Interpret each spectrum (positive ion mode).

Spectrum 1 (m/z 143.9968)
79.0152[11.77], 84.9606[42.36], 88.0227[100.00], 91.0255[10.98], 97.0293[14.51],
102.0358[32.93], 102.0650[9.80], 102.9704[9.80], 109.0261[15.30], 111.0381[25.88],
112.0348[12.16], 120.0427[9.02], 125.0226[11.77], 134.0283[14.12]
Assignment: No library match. No confident formula. Retention 1.5 min.

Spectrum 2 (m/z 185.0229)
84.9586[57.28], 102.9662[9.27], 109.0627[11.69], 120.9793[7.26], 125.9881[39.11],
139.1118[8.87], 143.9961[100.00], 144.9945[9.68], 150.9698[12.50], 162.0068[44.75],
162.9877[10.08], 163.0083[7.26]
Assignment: Likely calcium adduct ion: CaC5H9N2O3+. Estimated probability 0.93. Retention 2.5 min.

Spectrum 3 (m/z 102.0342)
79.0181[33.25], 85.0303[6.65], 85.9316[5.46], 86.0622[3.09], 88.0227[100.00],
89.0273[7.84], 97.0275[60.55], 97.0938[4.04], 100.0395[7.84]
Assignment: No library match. No confident formula. Retention 4.0 min.

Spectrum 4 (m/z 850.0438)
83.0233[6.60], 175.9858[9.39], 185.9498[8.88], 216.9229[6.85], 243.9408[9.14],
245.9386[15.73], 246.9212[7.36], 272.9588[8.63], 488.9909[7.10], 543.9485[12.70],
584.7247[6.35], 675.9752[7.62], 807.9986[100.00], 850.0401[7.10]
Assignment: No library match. No confident formula. Neutral losses: C3H6 to 807.9986. Retention 4.6 min.

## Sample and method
Study organism: Homo sapiens
MS platform: maXis
Run details: material: culture supernatant; setting: anaerobic; method: C18 reverse phase, positive ESI, maXis Impact HD; strain: Propionibacterium acnes HL059PA2; extract: SPE, 100% methanol elution; medium: brain heart infusion broth
Study: HMP cultures full set
